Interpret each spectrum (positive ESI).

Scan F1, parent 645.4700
[67.0545] 74 (C5H7+), [189.2004] 56, [271.7145] 46, [301.2129] 65 (C18H30NaO2+), [317.2099] 75, [318.2123] 65, [319.2213] 70, [349.2359] 350 (C19H34NaO4+), [350.2361] 69, [351.2145] 176 (C18H32NaO5+), [353.2297] 999 (C18H34NaO5+), [367.2460] 706 (C19H36NaO5+), [645.4701] 896 (precursor)
Best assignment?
[M+Na]+ of C37H66O7; a weak lead is CCCCCCCCC(O)C1CCC(C2CCC(C(O)CCCCCCCCCC(O)CCCCC3=CC(C)OC3=O)O2)O1 or something close to it. Eluted at 508 s.

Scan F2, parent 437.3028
[55.0546] 76 (C4H7+), [57.0340] 80 (C3H5O+), [57.0704] 103 (C4H9+), [69.0701] 89 (C5H9+), [76.0459] 48, [81.0699] 76 (C6H9+), [85.1010] 70 (C6H13+), [95.0854] 57 (C7H11+), [97.1011] 120 (C7H13+), [111.1167] 88 (C8H15+), [112.9997] 690 (CH6O4P+), [169.0260] 999 (C4H10O5P+)
What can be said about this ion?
Ion C22H46O6P+, likely [M+H]+ of C22H45O6P; structure open. Eluted at 510 s.
Possible structures for C22H45O6P [M+H]+ (probability): 0.14 CCCCCCCCC=CCCCCCCCCOCC(O)COP(=O)(O)OC (in silico) | 0.03 CCCCCCCCCCCCCCCCCC1OCC(COP(=O)(O)OC)O1 (in silico) | 0.83 other

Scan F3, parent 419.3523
[125.0597] 262 (C7H9O2+), [153.0546] 999 (C8H9O3+), [419.3516] 377 (precursor)
What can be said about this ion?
Ion C27H47O3+, likely [M+H]+ of C27H46O3; structure open. Eluted at 510 s.
Possible structures for C27H46O3 [M+H]+ (probability): 0.08 CCCCCCCCCCCCCCCCCCCCC1=CC(=O)C=C(OC)C1=O (in silico) | 0.04 COc1c(O)cc(O)cc1CCC(C)CCCC(C)CCCC(C)CCC=C(C)C | 0.88 other

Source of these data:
Source given for the study: environmental samples
Mass spectrometer: Q Exactive
Preparation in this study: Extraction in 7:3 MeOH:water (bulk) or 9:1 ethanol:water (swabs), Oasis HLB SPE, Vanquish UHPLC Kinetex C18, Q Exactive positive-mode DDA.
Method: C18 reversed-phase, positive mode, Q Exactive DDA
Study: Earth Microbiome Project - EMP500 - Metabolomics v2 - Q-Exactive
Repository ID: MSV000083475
